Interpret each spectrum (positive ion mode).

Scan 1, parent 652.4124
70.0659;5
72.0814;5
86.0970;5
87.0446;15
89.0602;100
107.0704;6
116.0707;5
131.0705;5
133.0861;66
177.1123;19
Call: Likely HO-PEG14-OH, OCCOCCOCCOCCOCCOCCOCCOCCOCCOCCOCCOCCOCCOCCO (C28H58O15, [M+NH4]+). Likely class: Organooxygen compounds. Eluted at 4.8 min.
Peak assignments: 87.0446: C4H7O2+; 89.0602: C4H9O2+ (piece *CCOCCO); 107.0704: C4H11O3+ (piece *OCCOCCO); 131.0705: C6H11O3+; 133.0861: C6H13O3+ (piece *CCOCCOCCO); 177.1123: C8H17O4+ (piece *CCOCCOCCOCCO)
Structure candidates for C28H58O15 [M+NH4]+, most likely first: HO-PEG14-OH, OCCOCCOCCOCCOCCOCCOCCOCCOCCOCCOCCOCCOCCOCCO, p=82%; other, p=18%

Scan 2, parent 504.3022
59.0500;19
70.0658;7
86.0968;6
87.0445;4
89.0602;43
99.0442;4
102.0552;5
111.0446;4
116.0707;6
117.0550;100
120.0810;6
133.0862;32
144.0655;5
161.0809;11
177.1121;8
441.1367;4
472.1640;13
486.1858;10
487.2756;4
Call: [M+NH4]+ of C21H42O12; best candidate, uncertain: COC(=O)COCCOCCOCCOCCOCCOCCOCCOCCOCCO. Likely class: Carboxylic acids and derivatives. Eluted at 4.9 min.
Peak assignments: 59.0500: C3H7O+; 87.0445: C4H7O2+; 89.0602: C4H9O2+; 99.0442: C5H7O2+; 111.0446: C6H7O2+; 117.0550: C5H9O3+; 133.0862: C6H13O3+; 161.0809: C7H13O4+; 177.1121: C8H17O4+; 487.2756: C21H43O12+
Structure candidates for C21H42O12 [M+NH4]+, most likely first: COC(=O)COCCOCCOCCOCCOCCOCCOCCOCCOCCO, p=58%; O=C(O)CCOCCOCCOCCOCCOCCOCCOCCOCCOCCO, p=4%; other, p=38%

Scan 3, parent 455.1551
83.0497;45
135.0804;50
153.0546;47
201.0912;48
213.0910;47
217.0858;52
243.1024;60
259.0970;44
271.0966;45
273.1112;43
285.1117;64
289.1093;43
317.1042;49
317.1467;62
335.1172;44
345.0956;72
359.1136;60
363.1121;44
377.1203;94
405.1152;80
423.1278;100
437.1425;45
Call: Best ion formula, uncertain: C21H27O11+. Eluted at 5.2 min.
Peak assignments: 83.0497: C5H7O+; 135.0804: C9H11O+; 153.0546: C8H9O3+; 201.0912: C13H13O2+; 213.0910: C14H13O2+; 217.0858: C13H13O3+; 243.1024: C15H15O3+; 259.0970: C15H15O4+; 271.0966: C16H15O4+; 359.1136: C19H19O7+

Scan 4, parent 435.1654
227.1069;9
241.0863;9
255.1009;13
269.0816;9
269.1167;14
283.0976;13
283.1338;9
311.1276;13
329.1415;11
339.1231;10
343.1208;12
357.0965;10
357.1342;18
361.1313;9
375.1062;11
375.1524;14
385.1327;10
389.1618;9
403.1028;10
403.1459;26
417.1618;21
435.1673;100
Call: Best ion formula, uncertain: C22H27O9+. Eluted at 5.2 min.

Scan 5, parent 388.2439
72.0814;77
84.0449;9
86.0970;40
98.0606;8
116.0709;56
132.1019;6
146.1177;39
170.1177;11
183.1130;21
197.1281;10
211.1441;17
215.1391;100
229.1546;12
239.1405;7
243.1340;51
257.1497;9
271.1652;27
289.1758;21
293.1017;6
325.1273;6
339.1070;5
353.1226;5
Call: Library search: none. Tentative formulas, best first: C18H34N3O6+ 0.45. By mass alone: 170.1177 C9H16NO2+, 146.1177 C7H16NO2+, 132.1019 C6H14NO2+, 116.0709 C5H10NO2+, 98.0606 C5H8NO+, 86.0970 C5H12N+, 84.0449 C4H6NO+, 72.0814 C4H10N+. Often a marker: 86.0970 (leucine or isoleucine immonium); isomers are possible. Eluted at 5.3 min.

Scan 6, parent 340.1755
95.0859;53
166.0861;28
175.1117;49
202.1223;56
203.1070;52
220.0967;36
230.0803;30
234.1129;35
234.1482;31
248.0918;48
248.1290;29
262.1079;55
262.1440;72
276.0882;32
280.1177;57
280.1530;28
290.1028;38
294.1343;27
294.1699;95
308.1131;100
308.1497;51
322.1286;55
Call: Composition C17H26NO6+; not identified further. Eluted at 5.3 min.
Peak assignments: 95.0859: C7H11+; 166.0861: C9H12NO2+; 175.1117: C12H15O+; 202.1223: C13H16NO+; 203.1070: C13H15O2+; 220.0967: C12H14NO3+; 234.1129: C13H16NO3+; 248.1290: C14H18NO3+; 262.1079: C14H16NO4+; 262.1440: C15H20NO3+; 294.1343: C15H20NO5+; 294.1699: C16H24NO4+; 308.1497: C16H22NO5+

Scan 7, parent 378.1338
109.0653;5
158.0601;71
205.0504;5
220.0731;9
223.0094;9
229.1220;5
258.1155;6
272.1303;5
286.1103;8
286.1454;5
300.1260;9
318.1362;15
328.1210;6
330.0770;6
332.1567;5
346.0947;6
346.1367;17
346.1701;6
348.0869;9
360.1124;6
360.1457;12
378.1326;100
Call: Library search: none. No formula scored well. By mass alone: 158.0601 C10H8NO+, 109.0653 C7H9O+. Eluted at 5.3 min.

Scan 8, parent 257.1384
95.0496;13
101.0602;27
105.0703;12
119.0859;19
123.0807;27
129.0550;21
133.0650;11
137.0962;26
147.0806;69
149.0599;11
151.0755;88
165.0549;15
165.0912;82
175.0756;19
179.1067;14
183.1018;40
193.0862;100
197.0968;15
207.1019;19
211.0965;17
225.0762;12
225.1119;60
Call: Likely formula C13H20O5 ([M+H]+, ion C13H21O5+). Eluted at 5.4 min.
Peak assignments: 95.0496: C6H7O+; 101.0602: C5H9O2+; 105.0703: C8H9+; 119.0859: C9H11+; 123.0807: C8H11O+; 129.0550: C6H9O3+; 133.0650: C9H9O+; 137.0962: C9H13O+; 147.0806: C10H11O+; 151.0755: C9H11O2+; 165.0912: C10H13O2+; 175.0756: C11H11O2+; 179.1067: C11H15O2+; 183.1018: C10H15O3+; 193.0862: C11H13O3+; 207.1019: C12H15O3+; 211.0965: C11H15O4+; 225.1119: C12H17O4+

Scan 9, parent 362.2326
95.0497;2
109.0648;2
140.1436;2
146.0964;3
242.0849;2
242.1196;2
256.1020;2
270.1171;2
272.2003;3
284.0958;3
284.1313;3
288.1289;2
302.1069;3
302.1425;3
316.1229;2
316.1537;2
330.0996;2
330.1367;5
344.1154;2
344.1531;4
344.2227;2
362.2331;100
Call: Best ion formula, uncertain: C21H32NO4+. Eluted at 5.4 min.

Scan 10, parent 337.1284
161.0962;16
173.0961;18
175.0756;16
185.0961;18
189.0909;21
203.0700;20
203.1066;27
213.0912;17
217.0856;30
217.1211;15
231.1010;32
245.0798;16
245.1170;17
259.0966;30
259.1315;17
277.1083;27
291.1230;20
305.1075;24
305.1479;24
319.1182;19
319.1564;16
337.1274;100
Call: Composition C17H21O7+; not identified further. Eluted at 5.4 min.
Peak assignments: 161.0962: C11H13O+; 173.0961: C12H13O+; 175.0756: C11H11O2+; 185.0961: C13H13O+; 189.0909: C12H13O2+; 203.0700: C12H11O3+; 203.1066: C13H15O2+; 213.0912: C14H13O2+; 217.0856: C13H13O3+; 245.1170: C15H17O3+; 259.0966: C15H15O4+; 277.1083: C15H17O5+; 291.1230: C16H19O5+; 319.1182: C17H19O6+; 337.1274: precursor

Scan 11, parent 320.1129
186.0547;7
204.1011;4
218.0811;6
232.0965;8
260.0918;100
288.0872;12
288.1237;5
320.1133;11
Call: Likely formula C16H17NO6 ([M+H]+, ion C16H18NO6+). Eluted at 5.5 min.
Peak assignments: 186.0547: C11H8NO2+; 218.0811: C12H12NO3+; 260.0918: C14H14NO4+; 288.0872: C15H14NO5+; 320.1133: precursor

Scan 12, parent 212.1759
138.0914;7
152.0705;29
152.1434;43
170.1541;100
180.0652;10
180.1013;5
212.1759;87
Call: Likely formula C11H21N3O ([M+H]+, ion C11H22N3O+). Eluted at 5.5 min.
Peak assignments: 138.0914: C8H12NO+; 152.1434: C10H18N+; 170.1541: C10H20NO+; 212.1759: precursor

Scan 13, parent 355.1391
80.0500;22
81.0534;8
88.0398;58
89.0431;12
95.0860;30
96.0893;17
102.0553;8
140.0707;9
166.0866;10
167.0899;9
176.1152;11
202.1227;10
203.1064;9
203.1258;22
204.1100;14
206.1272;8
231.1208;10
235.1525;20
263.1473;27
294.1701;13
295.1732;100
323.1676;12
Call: Composition C17H23O8+; not identified further. This scan alone may not settle the call. Eluted at 5.7 min.

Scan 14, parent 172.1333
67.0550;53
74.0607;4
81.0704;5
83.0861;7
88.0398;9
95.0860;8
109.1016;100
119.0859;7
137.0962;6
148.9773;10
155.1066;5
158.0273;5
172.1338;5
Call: Composition C9H18NO2+; not identified further. This scan alone may not settle the call. Eluted at 5.8 min.
Peak assignments: 67.0550: C5H7+; 81.0704: C6H9+; 83.0861: C6H11+; 95.0860: C7H11+; 109.1016: C8H13+; 119.0859: C9H11+; 137.0962: C9H13O+; 155.1066: C9H15O2+; 172.1338: precursor

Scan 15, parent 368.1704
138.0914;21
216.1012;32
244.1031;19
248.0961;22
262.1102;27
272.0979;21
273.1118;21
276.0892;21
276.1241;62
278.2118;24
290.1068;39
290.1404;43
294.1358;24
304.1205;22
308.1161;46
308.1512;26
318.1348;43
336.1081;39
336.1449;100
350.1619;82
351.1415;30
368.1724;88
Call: Best ion formula, uncertain: C18H26NO7+. Eluted at 5.9 min.
Peak assignments: 138.0914: C8H12NO+; 276.1241: C15H18NO4+; 290.1404: C16H20NO4+; 318.1348: C17H20NO5+; 336.1449: C17H22NO6+; 350.1619: C18H24NO6+; 368.1724: precursor

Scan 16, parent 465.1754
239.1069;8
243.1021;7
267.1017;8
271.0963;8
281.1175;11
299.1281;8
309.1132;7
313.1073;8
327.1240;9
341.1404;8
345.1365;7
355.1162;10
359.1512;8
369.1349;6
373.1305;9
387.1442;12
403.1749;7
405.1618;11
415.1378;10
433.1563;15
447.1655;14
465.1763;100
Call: Likely formula C23H28O10 ([M+H]+, ion C23H29O10+). Eluted at 5.9 min.
Peak assignments: 239.1069: C16H15O2+; 243.1021: C15H15O3+; 267.1017: C17H15O3+; 271.0963: C16H15O4+; 281.1175: C18H17O3+; 299.1281: C18H19O4+; 313.1073: C18H17O5+; 327.1240: C19H19O5+; 341.1404: C20H21O5+; 369.1349: C21H21O6+; 387.1442: C21H23O7+; 447.1655: C23H27O9+; 465.1763: precursor

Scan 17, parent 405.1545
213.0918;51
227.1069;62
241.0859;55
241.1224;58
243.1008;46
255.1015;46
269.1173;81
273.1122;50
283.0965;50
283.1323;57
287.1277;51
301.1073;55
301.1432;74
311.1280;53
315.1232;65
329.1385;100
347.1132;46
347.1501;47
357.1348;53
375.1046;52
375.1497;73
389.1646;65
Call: Best ion formula, uncertain: C21H25O8+. Another ion of the same compound would help confirm this. Eluted at 5.9 min.
Peak assignments: 213.0918: C14H13O2+; 227.1069: C15H15O2+; 241.0859: C15H13O3+; 241.1224: C16H17O2+; 255.1015: C16H15O3+; 269.1173: C17H17O3+; 273.1122: C16H17O4+; 283.0965: C17H15O4+; 287.1277: C17H19O4+; 301.1073: C17H17O5+; 311.1280: C19H19O4+; 315.1232: C18H19O5+; 329.1385: C19H21O5+; 347.1132: C18H19O7+; 347.1501: C19H23O6+; 357.1348: C20H21O6+

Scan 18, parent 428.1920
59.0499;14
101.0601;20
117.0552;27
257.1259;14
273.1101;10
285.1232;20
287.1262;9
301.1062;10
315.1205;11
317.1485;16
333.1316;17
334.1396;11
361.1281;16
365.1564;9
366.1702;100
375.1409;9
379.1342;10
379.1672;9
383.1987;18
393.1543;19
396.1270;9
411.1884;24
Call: Best ion formula, uncertain: C20H30NO9+. Eluted at 6.0 min.

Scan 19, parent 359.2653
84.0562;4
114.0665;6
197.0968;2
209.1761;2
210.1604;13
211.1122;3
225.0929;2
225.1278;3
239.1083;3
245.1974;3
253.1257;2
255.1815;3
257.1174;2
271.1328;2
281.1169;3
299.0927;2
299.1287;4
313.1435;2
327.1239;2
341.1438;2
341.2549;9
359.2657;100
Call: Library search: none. Tentative formulas, best first: C17H35N4O4+ 0.71. The first would be C17H34N4O4 as [M+H]+. Under C17H35N4O4+: main product ions: 341.2549 C17H33N4O3+, 255.1815 C12H23N4O2+, 245.1974 C11H25N4O2+, 210.1604 C11H20N3O+, 209.1761 C11H21N4+, 197.0968 C14H13O+, 114.0665 C4H8N3O+, 84.0562 C3H6N3+. Mass differences fit H2O to 341.2549. Eluted at 6.1 min.

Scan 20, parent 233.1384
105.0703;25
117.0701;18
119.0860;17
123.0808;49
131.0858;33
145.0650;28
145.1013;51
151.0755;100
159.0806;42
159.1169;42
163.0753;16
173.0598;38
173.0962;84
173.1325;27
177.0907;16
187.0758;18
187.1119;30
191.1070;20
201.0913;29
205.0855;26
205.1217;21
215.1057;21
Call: Likely formula C11H20O5 ([M+H]+, ion C11H21O5+). Eluted at 6.1 min.

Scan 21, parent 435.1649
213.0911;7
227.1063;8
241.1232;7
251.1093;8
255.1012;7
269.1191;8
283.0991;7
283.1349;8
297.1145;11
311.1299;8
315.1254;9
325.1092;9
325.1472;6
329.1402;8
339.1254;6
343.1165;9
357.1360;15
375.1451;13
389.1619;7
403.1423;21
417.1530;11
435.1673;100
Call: Likely formula C22H26O9 ([M+H]+, ion C22H27O9+). Eluted at 6.1 min.

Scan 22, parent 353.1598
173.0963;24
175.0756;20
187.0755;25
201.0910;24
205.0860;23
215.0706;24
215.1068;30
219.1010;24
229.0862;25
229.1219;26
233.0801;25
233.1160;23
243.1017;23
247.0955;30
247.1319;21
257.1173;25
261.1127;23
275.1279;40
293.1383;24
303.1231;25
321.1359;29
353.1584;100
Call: Likely formula C18H24O7 ([M+H]+, ion C18H25O7+). Eluted at 6.1 min.
Peak assignments: 173.0963: C12H13O+; 175.0756: C11H11O2+; 187.0755: C12H11O2+; 201.0910: C13H13O2+; 205.0860: C12H13O3+; 215.1068: C14H15O2+; 243.1017: C15H15O3+; 257.1173: C16H17O3+; 261.1127: C15H17O4+; 275.1279: C16H19O4+; 293.1383: C16H21O5+; 303.1231: C17H19O5+; 353.1584: precursor

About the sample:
Source given for the study: dissolved organic matter
Acquired on: Q Exactive Plus
Preparation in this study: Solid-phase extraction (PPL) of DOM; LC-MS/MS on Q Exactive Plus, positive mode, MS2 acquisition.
Material: dissolved organic matter, PPL extract
Title: NIOZ data for DOM interlaboratory study
